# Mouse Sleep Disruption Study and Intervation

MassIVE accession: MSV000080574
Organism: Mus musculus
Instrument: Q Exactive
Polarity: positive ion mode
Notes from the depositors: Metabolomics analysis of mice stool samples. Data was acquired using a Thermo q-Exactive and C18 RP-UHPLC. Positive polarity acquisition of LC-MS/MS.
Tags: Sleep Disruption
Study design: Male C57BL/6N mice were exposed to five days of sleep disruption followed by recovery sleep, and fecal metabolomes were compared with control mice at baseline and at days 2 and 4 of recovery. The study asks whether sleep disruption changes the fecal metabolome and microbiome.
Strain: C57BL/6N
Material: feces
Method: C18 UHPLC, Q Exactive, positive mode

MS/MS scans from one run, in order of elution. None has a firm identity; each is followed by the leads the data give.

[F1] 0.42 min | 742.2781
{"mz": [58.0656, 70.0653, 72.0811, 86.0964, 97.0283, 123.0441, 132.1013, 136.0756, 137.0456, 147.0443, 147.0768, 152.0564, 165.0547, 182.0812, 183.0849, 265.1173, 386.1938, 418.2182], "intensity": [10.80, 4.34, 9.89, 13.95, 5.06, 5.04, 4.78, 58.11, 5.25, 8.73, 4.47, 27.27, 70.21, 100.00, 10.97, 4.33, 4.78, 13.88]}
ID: Small ions: 86.0964 C5H12N+, 72.0811 C4H10N+, 58.0656 C3H8N+.

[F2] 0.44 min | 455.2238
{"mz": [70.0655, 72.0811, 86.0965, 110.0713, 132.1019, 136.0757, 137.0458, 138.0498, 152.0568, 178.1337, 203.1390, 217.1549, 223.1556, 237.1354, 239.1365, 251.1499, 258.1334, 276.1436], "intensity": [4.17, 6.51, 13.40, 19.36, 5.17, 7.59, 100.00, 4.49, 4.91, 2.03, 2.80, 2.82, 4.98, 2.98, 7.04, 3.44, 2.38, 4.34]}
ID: Small ions: 86.0965 C5H12N+, 72.0811 C4H10N+.

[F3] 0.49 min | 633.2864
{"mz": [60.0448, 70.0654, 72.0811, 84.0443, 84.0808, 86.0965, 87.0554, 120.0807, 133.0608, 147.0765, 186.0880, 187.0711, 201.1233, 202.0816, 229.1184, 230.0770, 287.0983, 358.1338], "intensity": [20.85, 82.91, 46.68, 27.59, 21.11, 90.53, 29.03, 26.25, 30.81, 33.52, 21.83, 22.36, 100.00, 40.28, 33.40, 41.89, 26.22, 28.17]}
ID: Small ions: 147.0765 C5H11N2O3+, 87.0554 C3H7N2O+, 86.0965 C5H12N+, 84.0808 C5H10N+, 84.0443 C4H6NO+, 72.0811 C4H10N+, 70.0654 C4H8N+, 60.0448 C2H6NO+. Commonly read as 86.0965 (leucine or isoleucine immonium), 84.0808 (lysine or pipecolate immonium), 84.0443 (glutamate or glutamine fragment), though other structures fit. Candidate ion formulas, none certain: C28H45N2O14+ (score 0.12, explains 95%).

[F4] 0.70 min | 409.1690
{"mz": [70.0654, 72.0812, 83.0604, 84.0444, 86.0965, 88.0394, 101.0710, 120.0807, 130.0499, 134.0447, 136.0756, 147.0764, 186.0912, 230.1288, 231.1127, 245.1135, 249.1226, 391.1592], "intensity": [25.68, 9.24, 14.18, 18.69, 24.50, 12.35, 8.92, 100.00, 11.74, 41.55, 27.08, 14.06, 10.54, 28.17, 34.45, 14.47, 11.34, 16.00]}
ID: Mass differences fit H2O to 391.1592. Small ions: 147.0764 C5H11N2O3+, 130.0499 C5H8NO3+, 101.0710 C4H9N2O+, 88.0394 C3H6NO2+, 86.0965 C5H12N+, 84.0444 C4H6NO+, 83.0604 C4H7N2+, 72.0812 C4H10N+, 70.0654 C4H8N+. Commonly read as 86.0965 (leucine or isoleucine immonium), 84.0444 (glutamate or glutamine fragment), 70.0654 (proline immonium), though other structures fit. Candidate ion formulas, none certain: C18H25N4O7+ (score 0.09, explains 100%).

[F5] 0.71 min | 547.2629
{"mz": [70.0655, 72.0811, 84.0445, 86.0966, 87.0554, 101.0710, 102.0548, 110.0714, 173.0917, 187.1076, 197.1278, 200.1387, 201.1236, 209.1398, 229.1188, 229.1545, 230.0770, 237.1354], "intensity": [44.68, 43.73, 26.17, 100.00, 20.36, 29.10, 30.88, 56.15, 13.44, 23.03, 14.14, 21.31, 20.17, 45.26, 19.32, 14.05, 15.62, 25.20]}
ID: Small ions: 173.0917 C7H13N2O3+, 102.0548 C4H8NO2+, 101.0710 C4H9N2O+, 87.0554 C3H7N2O+, 86.0966 C5H12N+, 84.0445 C4H6NO+, 72.0811 C4H10N+, 70.0655 C4H8N+. Commonly read as 86.0966 (leucine or isoleucine immonium), 84.0445 (glutamate or glutamine fragment), 70.0655 (proline immonium), though other structures fit.

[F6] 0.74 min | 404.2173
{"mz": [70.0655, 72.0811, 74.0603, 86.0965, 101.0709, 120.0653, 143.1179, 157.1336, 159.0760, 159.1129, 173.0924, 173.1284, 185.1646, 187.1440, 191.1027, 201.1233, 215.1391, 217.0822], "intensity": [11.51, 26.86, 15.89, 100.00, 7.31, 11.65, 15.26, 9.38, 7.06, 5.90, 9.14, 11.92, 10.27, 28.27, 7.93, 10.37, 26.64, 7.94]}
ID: Small ions: 159.0760 C6H11N2O3+, 101.0709 C4H9N2O+, 86.0965 C5H12N+, 74.0603 C3H8NO+, 72.0811 C4H10N+, 70.0655 C4H8N+. Commonly read as 86.0965 (leucine or isoleucine immonium), though other structures fit. Candidate ion formulas, none certain: C21H30N3O5+ (score 0.37, explains 100%).

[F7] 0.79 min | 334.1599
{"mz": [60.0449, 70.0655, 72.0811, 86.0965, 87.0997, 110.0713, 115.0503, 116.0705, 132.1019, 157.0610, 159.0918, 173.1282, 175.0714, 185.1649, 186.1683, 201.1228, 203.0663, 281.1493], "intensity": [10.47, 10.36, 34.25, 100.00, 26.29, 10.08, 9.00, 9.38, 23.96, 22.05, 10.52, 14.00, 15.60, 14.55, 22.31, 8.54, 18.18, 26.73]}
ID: Ion C13H24N3O7+, likely [M+H]+ of C13H23N3O7; structure open. A better scan would help confirm this.
Peak formulas, by exact mass: m/z 60.0449 C2H6NO+ | m/z 70.0655 C4H8N+ | m/z 72.0811 C4H10N+ | m/z 86.0965 C5H12N+ | m/z 110.0713 C5H8N3+ | m/z 115.0503 C4H7N2O2+ | m/z 116.0705 C5H10NO2+ | m/z 132.1019 C6H14NO2+ | m/z 157.0610 C6H9N2O3+ (loss of C7H15NO4) | m/z 159.0918 C10H11N2+ (loss of C3H13NO7) | m/z 173.1282 C8H17N2O2+ (loss of C5H7NO5) | m/z 175.0714 C6H11N2O4+ (loss of C7H13NO3) | m/z 185.1649 C10H21N2O+ (loss of C3H3NO6) | m/z 201.1228 C9H17N2O3+ (loss of C4H7NO4) | m/z 203.0663 C7H11N2O5+ (loss of C6H13NO2)

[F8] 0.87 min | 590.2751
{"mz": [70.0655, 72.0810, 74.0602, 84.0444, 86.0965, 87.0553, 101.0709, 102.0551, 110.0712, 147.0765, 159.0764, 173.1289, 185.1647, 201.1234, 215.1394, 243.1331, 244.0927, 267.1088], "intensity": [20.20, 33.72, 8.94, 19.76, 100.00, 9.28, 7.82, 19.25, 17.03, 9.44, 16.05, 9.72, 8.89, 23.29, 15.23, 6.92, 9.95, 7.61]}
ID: Small ions: 159.0764 C6H11N2O3+, 147.0765 C5H11N2O3+, 102.0551 C4H8NO2+, 101.0709 C4H9N2O+, 87.0553 C3H7N2O+, 86.0965 C5H12N+, 84.0444 C4H6NO+, 74.0602 C3H8NO+, 72.0810 C4H10N+, 70.0655 C4H8N+. Commonly read as 86.0965 (leucine or isoleucine immonium), 84.0444 (glutamate or glutamine fragment), 70.0655 (proline immonium), though other structures fit.
